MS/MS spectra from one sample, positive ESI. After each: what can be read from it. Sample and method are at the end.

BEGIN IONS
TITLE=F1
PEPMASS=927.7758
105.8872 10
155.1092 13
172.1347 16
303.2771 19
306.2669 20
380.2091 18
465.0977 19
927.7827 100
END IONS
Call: Ion formula probably C57H108KO6+. Another ion of the same compound would help confirm this. Retention time: 829 s. Energy setting: 35.

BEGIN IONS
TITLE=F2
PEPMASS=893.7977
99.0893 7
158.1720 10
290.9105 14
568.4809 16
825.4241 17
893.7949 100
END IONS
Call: The ion is C57H106NaO5+. Another ion of the same compound would help confirm this. Retention time: 836 s. Energy setting: 35.

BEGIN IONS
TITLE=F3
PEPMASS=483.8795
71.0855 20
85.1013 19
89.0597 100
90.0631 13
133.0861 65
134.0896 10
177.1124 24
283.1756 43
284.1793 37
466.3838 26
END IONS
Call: Small ions: 89.0597 C4H9O2+, 85.1013 C6H13+, 71.0855 C5H11+. No formula scored well. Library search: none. The spectrum may be mixed. Retention time: 836 s. Energy setting: 35.

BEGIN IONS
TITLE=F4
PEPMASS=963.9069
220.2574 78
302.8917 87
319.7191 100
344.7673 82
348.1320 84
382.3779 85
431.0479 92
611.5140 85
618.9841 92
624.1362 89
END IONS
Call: Ion formula probably C60H119N2O6+. Another ion of the same compound would help confirm this. Retention time: 832 s. Energy setting: 35.

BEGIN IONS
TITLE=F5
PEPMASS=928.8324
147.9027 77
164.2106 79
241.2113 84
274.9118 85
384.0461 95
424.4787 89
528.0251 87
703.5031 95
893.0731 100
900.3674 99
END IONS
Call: Ion formula probably C59H110NO6+. A better scan would help confirm this. Some main peaks are unassigned, so the spectrum may be mixed. Retention time: 836 s. Energy setting: 35.

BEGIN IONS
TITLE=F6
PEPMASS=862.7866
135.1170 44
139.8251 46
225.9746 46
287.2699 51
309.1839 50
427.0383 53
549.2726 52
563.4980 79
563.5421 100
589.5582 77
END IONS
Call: Ion formula probably C54H104NO6+. Retention time: 830 s. Energy setting: 35.

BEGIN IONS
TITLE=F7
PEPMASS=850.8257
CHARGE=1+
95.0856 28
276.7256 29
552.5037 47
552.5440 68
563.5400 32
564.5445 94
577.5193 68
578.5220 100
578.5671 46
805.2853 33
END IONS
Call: The ion is C54H108NO5+. A better scan would help confirm this. The spectrum may be mixed. Retention time: 828 s. Energy setting: 35.

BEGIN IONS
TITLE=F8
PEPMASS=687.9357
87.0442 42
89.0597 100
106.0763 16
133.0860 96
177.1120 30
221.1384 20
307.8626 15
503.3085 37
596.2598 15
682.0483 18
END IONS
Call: Small ions: 89.0597 C4H9O2+, 87.0442 C4H7O2+. No formula scored well. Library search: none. The spectrum may be mixed. Retention time: 836 s. Energy setting: 35.

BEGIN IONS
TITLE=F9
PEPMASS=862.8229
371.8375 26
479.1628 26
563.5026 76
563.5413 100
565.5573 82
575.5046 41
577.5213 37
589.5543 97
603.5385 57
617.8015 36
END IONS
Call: Ion formula probably C55H108NO5+. Retention time: 828 s. Energy setting: 35.
Peaks:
589.5543 C39H73O3+
577.5213 C37H69O4+
565.5573 C37H73O3+
563.5413 C37H71O3+
563.5026 C36H67O4+

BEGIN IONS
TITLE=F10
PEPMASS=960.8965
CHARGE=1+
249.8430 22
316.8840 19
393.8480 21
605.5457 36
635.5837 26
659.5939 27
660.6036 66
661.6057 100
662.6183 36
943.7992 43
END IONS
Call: The ion is C61H118NO6+. Retention time: 832 s. Energy setting: 35.

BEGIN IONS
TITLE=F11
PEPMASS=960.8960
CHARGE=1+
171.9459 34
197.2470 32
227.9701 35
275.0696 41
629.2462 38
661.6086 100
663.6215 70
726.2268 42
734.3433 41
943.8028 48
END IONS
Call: Ion formula probably C61H118NO6+. Some main peaks are unassigned, so the spectrum may be mixed. Retention time: 835 s. Energy setting: 35.

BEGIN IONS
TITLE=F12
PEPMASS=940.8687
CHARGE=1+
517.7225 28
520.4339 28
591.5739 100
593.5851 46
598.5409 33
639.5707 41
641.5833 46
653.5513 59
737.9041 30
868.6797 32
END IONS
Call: Ion formula probably C61H114NO5+. A better scan would help confirm this. Retention time: 834 s. Energy setting: 35.

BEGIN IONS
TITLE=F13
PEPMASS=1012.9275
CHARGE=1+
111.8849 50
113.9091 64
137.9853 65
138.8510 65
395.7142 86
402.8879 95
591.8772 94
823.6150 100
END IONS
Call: Ion formula probably C65H122NO6+. Some main peaks are unassigned, so the spectrum may be mixed. Retention time: 831 s. Energy setting: 35.

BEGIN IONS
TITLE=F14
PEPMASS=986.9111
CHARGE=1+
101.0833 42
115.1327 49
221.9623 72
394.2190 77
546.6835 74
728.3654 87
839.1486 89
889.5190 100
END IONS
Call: Ion formula probably C63H120NO6+. Some main peaks are unassigned, so the spectrum may be mixed. Retention time: 829 s. Energy setting: 35.

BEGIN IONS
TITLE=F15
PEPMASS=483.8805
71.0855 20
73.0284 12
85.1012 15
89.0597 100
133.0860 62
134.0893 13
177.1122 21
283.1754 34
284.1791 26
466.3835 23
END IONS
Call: Small ions: 89.0597 C4H9O2+, 85.1012 C6H13+, 73.0284 C3H5O2+, 71.0855 C5H11+. No formula scored well. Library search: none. The spectrum may be mixed. Retention time: 831 s. Energy setting: 35.

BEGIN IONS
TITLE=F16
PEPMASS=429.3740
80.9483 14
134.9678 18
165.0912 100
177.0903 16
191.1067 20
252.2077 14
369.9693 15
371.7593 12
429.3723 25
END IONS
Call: Ion formula probably C29H49O2+. A better scan would help confirm this. Estimated probability 0.70. Retention time: 834 s. Energy setting: 35.
Peaks:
429.3723 C29H49O2+ precursor
191.1067 C12H15O2+
177.0903 C11H13O2+
165.0912 C10H13O2+

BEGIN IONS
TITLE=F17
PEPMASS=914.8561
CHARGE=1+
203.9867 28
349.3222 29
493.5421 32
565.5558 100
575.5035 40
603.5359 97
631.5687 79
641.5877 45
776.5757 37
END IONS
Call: Ion formula probably C59H112NO5+. Estimated probability 0.72. Retention time: 835 s. Energy setting: 35.
Peaks:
641.5877 C43H77O3+
631.5687 C41H75O4+
603.5359 C39H71O4+
575.5035 C37H67O4+
565.5558 C37H73O3+

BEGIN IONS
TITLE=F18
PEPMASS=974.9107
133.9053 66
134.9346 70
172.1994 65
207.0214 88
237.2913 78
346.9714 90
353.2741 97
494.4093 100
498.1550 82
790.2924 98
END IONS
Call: Ion formula probably C62H120NO6+. A better scan would help confirm this. Some main peaks are unassigned, so the spectrum may be mixed. Retention time: 827 s. Energy setting: 35.

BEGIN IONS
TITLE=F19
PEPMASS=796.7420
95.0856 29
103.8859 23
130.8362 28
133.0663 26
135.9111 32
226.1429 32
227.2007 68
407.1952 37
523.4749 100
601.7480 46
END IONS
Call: Ion formula probably C49H98NO6+. Retention time: 829 s. Energy setting: 35.

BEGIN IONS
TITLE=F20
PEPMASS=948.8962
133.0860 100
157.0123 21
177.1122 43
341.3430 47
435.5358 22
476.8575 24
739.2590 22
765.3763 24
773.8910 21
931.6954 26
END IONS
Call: Ion formula probably C60H118NO6+. The spectrum may be mixed. Retention time: 831 s. Energy setting: 35.

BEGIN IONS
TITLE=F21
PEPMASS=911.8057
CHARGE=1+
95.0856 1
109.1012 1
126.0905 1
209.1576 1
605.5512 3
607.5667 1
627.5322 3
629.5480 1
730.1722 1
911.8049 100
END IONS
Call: Ion C57H108NaO6+, likely [M+Na]+ of C57H108O6; structure open. Likely class: Glycerolipids. Estimated probability 0.83. Retention time: 832 s. Energy setting: 35.
Peaks:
911.8049 C57H108NaO6+ precursor
629.5480 C39H74NaO4+
627.5322 C39H72NaO4+
607.5667 C39H75O4+
605.5512 C39H73O4+
109.1012 C8H13+
95.0856 C7H11+

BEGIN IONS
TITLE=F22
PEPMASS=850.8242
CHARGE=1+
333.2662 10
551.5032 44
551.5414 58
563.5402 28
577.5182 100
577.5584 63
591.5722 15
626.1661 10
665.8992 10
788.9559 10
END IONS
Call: Ion formula probably C54H108NO5+. Retention time: 832 s. Energy setting: 35.

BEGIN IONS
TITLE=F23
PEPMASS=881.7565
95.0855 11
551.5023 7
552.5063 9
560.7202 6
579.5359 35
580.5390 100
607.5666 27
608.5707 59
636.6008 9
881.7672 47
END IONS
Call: The ion is C55H102NaO6+. A better scan would help confirm this. Retention time: 833 s. Energy setting: 35.

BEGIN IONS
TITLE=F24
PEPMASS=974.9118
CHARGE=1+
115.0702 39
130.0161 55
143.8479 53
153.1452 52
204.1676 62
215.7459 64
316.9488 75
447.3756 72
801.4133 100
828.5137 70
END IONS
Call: Ion formula probably C62H120NO6+. Some main peaks are unassigned, so the spectrum may be mixed. Retention time: 830 s. Energy setting: 35.

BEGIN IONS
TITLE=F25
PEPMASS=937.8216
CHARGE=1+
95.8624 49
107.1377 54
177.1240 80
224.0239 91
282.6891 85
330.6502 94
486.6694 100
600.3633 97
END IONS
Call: Ion formula probably C61H109O6+. A better scan would help confirm this. Some main peaks are unassigned, so the spectrum may be mixed. Retention time: 834 s. Energy setting: 35.

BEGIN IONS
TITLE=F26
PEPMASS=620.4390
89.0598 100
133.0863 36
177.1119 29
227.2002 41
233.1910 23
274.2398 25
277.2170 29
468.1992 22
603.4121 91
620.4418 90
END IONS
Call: Neutral losses: NH3 to 603.4121. Small ions: 89.0598 C4H9O2+. No formula scored well. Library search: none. Retention time: 831 s. Energy setting: 35.

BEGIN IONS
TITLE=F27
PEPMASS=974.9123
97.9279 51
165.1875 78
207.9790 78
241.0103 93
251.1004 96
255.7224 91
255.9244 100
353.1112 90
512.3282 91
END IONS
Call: Ion formula probably C62H120NO6+. Some main peaks are unassigned, so the spectrum may be mixed. Retention time: 836 s. Energy setting: 35.

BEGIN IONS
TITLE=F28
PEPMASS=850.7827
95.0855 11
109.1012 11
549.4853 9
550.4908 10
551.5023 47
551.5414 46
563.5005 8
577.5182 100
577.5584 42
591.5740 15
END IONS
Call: Small ions: 109.1012 C8H13+, 95.0855 C7H11+. No formula scored well. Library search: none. The spectrum may be mixed. Retention time: 833 s. Energy setting: 35.

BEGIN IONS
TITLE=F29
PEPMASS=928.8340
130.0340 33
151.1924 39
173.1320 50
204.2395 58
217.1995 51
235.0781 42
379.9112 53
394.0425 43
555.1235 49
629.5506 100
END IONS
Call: The ion is C57H111NNaO6+. Another ion of the same compound would help confirm this. Retention time: 828 s. Energy setting: 35.

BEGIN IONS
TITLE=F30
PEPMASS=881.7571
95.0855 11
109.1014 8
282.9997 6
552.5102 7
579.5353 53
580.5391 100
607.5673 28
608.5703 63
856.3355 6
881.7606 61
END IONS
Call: The ion is C55H102NaO6+. A better scan would help confirm this. The spectrum may be mixed. Retention time: 830 s. Energy setting: 35.

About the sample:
Species: Homo sapiens
Mass spectrometer: Obitrap ID-X Tribrid
Method: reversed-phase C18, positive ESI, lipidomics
Clinical group: deceased body donor
Material: tibial bone
Decomposition stage: Fresh
Time: 2-10 days (fresh, pre-placement)
Project: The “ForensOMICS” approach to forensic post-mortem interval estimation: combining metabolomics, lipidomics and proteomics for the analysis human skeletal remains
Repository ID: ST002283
